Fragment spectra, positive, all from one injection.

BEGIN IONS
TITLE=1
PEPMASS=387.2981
102.0541 10 C4H8NO2+
105.0689 10 C8H9+
144.0805 100
145.0834 10
196.2061 7 C13H26N+
256.2271 13 C15H30NO2+
387.3009 4 C24H39N2O2+ (precursor)
END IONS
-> C24H39N2O2+; most likely C24H38N2O2 as [M+H]+. No structure assigned. Likely class: Indoles and derivatives. tR 9.4 min.
Ranked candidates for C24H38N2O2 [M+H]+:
- CCCCCCCC(O)CCCCCC(=O)NCCc1c[nH]c2ccccc12 (in silico) 11%
- not listed 89%

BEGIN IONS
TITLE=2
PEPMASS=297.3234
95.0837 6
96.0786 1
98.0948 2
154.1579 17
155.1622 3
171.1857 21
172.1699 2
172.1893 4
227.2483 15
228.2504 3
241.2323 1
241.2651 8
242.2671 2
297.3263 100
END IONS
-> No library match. Formula candidates: C19H41N2+ 0.35. By mass alone: 171.1857 C10H23N2+, 154.1579 C10H20N+, 98.0948 C6H12N+. tR 9.8 min.

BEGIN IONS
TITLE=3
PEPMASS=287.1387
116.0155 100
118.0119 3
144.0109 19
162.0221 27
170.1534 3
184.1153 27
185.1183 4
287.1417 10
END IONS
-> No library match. Formula candidates: C13H23N2O3S+ 0.18. tR 8.2 min.

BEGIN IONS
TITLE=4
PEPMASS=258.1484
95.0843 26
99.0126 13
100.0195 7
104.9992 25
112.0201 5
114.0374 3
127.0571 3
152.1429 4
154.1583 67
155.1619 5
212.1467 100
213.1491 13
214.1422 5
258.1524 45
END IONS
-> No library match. Formula candidates: C13H24NO2S+ 0.41. By mass alone: 154.1583 C10H20N+. tR 8.9 min.

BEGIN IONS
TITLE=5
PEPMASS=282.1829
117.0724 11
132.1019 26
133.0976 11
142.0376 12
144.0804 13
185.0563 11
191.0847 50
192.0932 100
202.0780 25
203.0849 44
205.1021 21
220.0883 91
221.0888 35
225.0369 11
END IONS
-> Tentative composition C14H29NNaOS+. Another ion of the same compound would help confirm this. Much of the strong signal is not assigned to this ion. tR 10.0 min.

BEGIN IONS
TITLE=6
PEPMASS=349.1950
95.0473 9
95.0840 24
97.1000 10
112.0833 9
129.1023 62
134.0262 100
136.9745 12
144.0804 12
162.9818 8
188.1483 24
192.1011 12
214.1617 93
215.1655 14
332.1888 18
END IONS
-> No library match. No confident formula. By mass alone: 97.1000 C7H13+. tR 8.1 min.

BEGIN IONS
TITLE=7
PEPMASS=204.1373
95.0842 18 C7H11+
96.0796 15 C6H10N+
97.9927 12
103.0552 21 C8H7+
105.0459 13
105.0682 100 C8H9+
112.0858 13
116.9127 15
136.0742 34 C8H10NO+
137.0773 18
145.0809 15
154.1578 17
155.0620 13
204.1391 57 C13H18NO+ (precursor)
END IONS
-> C13H18NO+; most likely C13H17NO as [M+H]+. No structure assigned. tR 8.6 min.
Ranked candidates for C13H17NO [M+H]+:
- N-Phenethyl-4-piperidinone, O=C1CCN(CCc2ccccc2)CC1 30%
- not listed 70%

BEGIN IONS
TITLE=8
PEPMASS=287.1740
95.0833 6 C7H11+
104.0516 12
105.0681 21 C8H9+
109.1000 10 C8H13+
113.9627 6
129.1021 100
130.0643 7 C9H8N+
131.0469 6 C9H7O+
133.0282 6 C8H5O2+
144.0801 7
152.9467 18
164.0734 6
177.0573 6
181.0883 6
END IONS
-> Tentative composition C17H23N2O2+. tR 8.9 min.

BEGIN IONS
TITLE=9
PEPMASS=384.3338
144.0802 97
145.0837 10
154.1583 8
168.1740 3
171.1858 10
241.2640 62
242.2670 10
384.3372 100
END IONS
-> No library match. Formula candidates: C25H42N3+ 0.48. By mass alone: 171.1858 C10H23N2+, 154.1583 C10H20N+. tR 9.9 min.

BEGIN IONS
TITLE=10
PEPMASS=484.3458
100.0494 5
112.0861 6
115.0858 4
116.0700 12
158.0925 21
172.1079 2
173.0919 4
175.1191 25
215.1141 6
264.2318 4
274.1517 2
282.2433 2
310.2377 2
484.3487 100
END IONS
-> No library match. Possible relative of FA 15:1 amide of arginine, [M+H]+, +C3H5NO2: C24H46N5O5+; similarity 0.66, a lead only. Formula candidates: C24H46N5O5+ 0.28; C29H46N3O3+ 0.10. By mass alone: 116.0700 C5H10NO2+, 115.0858 C5H11N2O+. tR 8.5 min.

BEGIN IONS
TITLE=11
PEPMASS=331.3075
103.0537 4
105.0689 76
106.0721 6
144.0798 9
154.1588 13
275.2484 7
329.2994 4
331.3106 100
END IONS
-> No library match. Formula candidates: C22H39N2+ 0.39. By mass alone: 154.1588 C10H20N+. tR 9.7 min.

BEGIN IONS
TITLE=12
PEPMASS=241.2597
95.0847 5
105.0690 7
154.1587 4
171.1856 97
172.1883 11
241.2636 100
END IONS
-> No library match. Formula candidates: C15H33N2+ 0.17. tR 8.3 min.

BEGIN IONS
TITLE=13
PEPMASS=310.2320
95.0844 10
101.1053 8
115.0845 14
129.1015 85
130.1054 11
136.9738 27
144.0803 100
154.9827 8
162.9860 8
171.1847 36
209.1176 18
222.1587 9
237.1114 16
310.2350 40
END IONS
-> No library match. No confident formula. By mass alone: 171.1847 C10H23N2+, 101.1053 C5H13N2+. tR 8.5 min.

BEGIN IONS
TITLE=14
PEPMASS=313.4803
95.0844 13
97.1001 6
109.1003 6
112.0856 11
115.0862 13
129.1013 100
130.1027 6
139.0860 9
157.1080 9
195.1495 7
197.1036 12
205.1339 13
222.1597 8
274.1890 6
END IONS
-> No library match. No confident formula. By mass alone: 97.1001 C7H13+. tR 8.2 min.

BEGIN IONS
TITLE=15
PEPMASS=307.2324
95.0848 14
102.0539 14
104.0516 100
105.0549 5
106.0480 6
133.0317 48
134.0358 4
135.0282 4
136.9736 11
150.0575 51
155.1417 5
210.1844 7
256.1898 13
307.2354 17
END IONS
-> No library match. No confident formula. By mass alone: 106.0480 C3H8NO3+, 102.0539 C4H8NO2+. tR 9.4 min.

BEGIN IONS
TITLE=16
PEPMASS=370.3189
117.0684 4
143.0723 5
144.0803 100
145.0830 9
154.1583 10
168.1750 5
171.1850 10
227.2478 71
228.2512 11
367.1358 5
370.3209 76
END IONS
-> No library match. Formula candidates: C24H40N3+ 0.39. By mass alone: 171.1850 C10H23N2+, 154.1583 C10H20N+. tR 9.6 min.

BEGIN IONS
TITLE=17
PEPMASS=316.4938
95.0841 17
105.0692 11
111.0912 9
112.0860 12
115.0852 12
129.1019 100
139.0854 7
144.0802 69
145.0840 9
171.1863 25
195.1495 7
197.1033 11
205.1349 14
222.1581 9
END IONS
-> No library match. No confident formula. By mass alone: 115.0852 C5H11N2O+. tR 8.5 min.

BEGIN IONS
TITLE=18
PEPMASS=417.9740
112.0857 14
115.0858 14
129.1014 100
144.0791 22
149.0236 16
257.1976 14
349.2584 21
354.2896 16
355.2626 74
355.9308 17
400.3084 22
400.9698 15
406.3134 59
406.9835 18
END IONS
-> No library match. No confident formula. By mass alone: 115.0858 C5H11N2O+. tR 8.3 min.

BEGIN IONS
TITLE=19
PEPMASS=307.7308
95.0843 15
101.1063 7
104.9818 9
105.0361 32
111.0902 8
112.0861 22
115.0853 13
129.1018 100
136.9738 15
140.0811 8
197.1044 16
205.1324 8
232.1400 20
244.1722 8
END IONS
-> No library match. No confident formula. By mass alone: 101.1063 C5H13N2+. tR 8.0 min.

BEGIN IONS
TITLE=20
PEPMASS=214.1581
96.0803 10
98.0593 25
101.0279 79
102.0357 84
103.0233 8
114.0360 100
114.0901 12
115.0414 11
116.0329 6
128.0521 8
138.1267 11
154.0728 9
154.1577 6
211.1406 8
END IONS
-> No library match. No confident formula. tR 8.4 min.

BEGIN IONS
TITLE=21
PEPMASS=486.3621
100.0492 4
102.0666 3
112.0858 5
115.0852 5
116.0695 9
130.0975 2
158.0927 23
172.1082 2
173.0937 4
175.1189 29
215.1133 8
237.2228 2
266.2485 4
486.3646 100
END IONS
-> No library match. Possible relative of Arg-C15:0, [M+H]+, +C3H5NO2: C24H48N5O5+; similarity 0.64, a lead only. Formula candidates: C24H48N5O5+ 0.26. By mass alone: 116.0695 C5H10NO2+, 115.0852 C5H11N2O+. tR 9.1 min.

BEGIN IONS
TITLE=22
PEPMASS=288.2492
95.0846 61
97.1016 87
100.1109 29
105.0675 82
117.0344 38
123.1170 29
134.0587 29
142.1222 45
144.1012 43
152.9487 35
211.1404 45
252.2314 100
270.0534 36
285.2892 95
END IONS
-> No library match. No confident formula. By mass alone: 100.1109 C6H14N+, 97.1016 C7H13+. tR 8.5 min.

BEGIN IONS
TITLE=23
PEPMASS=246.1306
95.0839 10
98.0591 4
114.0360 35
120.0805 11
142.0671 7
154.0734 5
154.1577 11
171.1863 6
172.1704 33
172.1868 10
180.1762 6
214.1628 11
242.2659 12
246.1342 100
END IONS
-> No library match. No confident formula. By mass alone: 120.0805 C8H10N+. tR 8.3 min.

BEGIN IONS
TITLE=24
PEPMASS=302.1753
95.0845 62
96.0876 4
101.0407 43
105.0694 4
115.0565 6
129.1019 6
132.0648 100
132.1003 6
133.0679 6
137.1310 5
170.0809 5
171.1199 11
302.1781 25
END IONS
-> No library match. Formula candidates: C15H28NO3S+ 0.44. tR 8.7 min.

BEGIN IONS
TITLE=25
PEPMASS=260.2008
95.0846 21 C7H11+
106.0676 51 C4H12NS+
107.0718 4
137.1316 6 C10H17+
155.1429 18 C10H19O+
167.0734 6
212.2009 100 C13H26NO+
213.2027 11
END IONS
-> C14H30NOS+; most likely C14H29NOS as [M+H]+. No structure assigned. tR 10.0 min.
Ranked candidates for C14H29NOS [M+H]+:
- N-(3-methylsulfanylpropyl)decanamide, CCCCCCCCCC(=O)NCCCSC 46%
- not listed 54%

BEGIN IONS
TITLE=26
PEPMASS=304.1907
95.0838 19 C7H11+
102.0531 9 C4H8NO2+
104.0519 100 C4H10NS+
105.0539 8
105.0684 7 C8H9+
114.0903 18 C6H12NO+
133.0312 52 C5H9O2S+ from *C(CCSC)C(=O)O
136.9753 8
137.1307 6 C10H17+
150.0580 64 C5H12NO2S+ from *NC(CCSC)C(=O)O
151.0592 8
152.0523 6 C8H10NS+
210.1849 12 C13H24NO+
256.1928 13
END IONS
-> Likely 2-(decanoylamino)-4-methylsulfanylbutanoic acid, CCCCCCCCCC(=O)NC(CCSC)C(=O)O (C15H29NO3S, [M+H]+). Likely class: Carboxylic acids and derivatives. tR 9.4 min.
Ranked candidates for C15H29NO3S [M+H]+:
- 2-(decanoylamino)-4-methylsulfanylbutanoic acid, CCCCCCCCCC(=O)NC(CCSC)C(=O)O 85%
- not listed 15%

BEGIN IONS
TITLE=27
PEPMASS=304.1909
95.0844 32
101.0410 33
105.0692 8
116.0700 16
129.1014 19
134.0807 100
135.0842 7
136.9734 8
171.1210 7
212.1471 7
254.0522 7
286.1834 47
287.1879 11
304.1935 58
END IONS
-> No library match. Formula candidates: C15H30NO3S+ 0.81. The first would be C15H29NO3S as [M+H]+. Under C15H30NO3S+: assigned ions: 286.1834 C15H28NO2S+, 212.1471 C12H22NS+, 171.1210 C10H19S+, 134.0807 C5H12NO3+, 116.0700 C5H10NO2+, 105.0692 C8H9+, 101.0410 C5H9S+, 95.0844 C7H11+. tR 8.6 min.

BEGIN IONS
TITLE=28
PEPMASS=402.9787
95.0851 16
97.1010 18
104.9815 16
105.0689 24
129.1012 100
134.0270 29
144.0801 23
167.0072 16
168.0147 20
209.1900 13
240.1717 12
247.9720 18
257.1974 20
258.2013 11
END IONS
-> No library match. No confident formula. By mass alone: 97.1010 C7H13+. tR 8.2 min.

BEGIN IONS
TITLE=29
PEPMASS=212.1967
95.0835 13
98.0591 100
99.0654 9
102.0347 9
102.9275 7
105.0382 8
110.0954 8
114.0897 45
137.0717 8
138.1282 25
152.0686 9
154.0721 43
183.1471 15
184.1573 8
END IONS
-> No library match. No confident formula. tR 10.0 min.

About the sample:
Organism: Photorhabdus or Xenorhabdus
Acquired on: impact
Preparation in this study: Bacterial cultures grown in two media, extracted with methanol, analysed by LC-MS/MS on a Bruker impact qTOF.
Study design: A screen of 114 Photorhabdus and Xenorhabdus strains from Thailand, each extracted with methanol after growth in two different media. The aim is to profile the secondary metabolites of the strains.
Extract: methanol
Material: bacterial culture extract
Method: Bruker impact qTOF LC-MS/MS
Project: PhotoXeno Thai screen
Repository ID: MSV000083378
